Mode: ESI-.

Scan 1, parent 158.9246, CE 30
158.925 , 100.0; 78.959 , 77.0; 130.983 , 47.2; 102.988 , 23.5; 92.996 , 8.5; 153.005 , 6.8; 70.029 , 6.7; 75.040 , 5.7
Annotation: Likely inorganic or metal-containing ion. (p = 0.80). Retention 515 s.

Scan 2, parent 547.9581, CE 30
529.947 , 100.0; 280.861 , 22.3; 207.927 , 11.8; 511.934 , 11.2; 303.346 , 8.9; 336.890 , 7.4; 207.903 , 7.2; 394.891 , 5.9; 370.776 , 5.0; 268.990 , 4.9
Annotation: Likely inorganic or metal-containing ion. (p = 0.80). Retention 832 s.

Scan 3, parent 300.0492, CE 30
78.959 , 100.0 (O3P-); 96.970 , 47.3 (H2O4P-); 300.049 , 37.1 (C8H15NO9P- (precursor)); 199.001 , 8.0 (C4H8O7P- (C4H7NO2 lost)); 138.980 , 2.9
Annotation: [M-H]- of C8H16NO9P; best candidate, uncertain: N-Acetyl-D-Glucosamine 6-Phosphate, CC(=O)NC1C(O)OC(COP(=O)(O)O)C(O)C1O. (p = 0.61). Retention 540 s.
Ranked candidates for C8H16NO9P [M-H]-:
- N-Acetyl-D-Glucosamine 6-Phosphate, CC(=O)NC1C(O)OC(COP(=O)(O)O)C(O)C1O, p=0.61
- CC(=O)NC(C=O)C(O)C(O)C(O)COP(=O)(O)O, p=0.07
- something else, p=0.32

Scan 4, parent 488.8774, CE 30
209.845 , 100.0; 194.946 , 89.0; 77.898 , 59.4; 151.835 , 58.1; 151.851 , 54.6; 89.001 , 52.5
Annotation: Likely inorganic or metal-containing ion. (p = 0.65). Retention 517 s.

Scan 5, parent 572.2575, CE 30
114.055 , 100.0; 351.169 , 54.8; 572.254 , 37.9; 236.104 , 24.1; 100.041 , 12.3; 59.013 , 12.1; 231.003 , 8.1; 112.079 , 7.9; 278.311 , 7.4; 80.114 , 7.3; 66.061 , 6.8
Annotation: Tentative formulas, best first: C27H43NO10P- (75% of fragment height). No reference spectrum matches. Retention 501 s.

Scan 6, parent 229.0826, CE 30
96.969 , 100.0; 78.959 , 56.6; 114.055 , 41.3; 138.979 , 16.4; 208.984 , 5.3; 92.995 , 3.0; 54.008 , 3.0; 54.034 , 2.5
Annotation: Ion formula probably C9H13N2O5-. Much of the strong signal is not assigned to this ion. The spectrum may be mixed. Retention 503 s.

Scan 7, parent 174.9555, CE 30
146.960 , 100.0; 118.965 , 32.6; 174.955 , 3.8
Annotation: Likely inorganic or metal-containing ion. This scan alone may not settle the call. (p = 0.78). Retention 631 s.

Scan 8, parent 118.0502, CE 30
74.025 , 100.0 (C2H4NO2- glycinate); 63.633 , 34.1; 72.009 , 33.4 (C2H2NO2- (C2H6O lost)); 70.805 , 32.2
Annotation: C4H9NO3, seen as [M-H]-; assigned to threonine, CC(O)C(N)C(=O)O. (p = 0.93). Retention 496 s.
Ranked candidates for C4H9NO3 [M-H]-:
- threonine, CC(O)C(N)C(=O)O, p=0.93
- something else, p=0.07

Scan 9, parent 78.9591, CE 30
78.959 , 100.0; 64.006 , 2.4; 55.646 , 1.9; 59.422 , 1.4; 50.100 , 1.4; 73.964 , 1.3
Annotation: Ion formula probably O3P-. Possibly formed in the source. Retention 509 s.

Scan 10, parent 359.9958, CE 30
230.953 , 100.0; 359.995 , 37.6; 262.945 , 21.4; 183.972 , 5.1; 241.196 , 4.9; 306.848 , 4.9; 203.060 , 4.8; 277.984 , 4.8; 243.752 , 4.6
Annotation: Likely inorganic or metal-containing ion. (p = 0.80). Retention 497 s.

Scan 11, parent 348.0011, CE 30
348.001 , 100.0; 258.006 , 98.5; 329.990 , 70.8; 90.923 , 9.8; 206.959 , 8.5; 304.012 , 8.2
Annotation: Mass differences fit H2O to 329.990. Tentative formulas, best first: C15H10NO5S2- (89% of fragment height). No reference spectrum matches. Retention 577 s.

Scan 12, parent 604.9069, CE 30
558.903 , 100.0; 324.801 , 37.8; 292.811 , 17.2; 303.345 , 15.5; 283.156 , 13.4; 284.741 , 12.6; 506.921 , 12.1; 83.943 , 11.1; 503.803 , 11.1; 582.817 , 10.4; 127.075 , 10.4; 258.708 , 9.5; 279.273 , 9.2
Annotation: Likely inorganic or metal-containing ion. (p = 0.80). Retention 754 s.

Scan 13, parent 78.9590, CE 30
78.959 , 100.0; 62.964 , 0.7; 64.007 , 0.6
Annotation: The ion is O3P-. Possibly formed in the source. Retention 572 s.

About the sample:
Instrument: Thermo Q Exactive HF hybrid Orbitrap
Run details: run type: pooled QC; material: HEK cells; chromatography: HILIC; XBridge BEH Amide (100 x 2.1mm,2.5um)
Data set: Photoaffinity ligand of Cystic Fibrosis corrector VX-445 identifies SCCPDH as an off-target
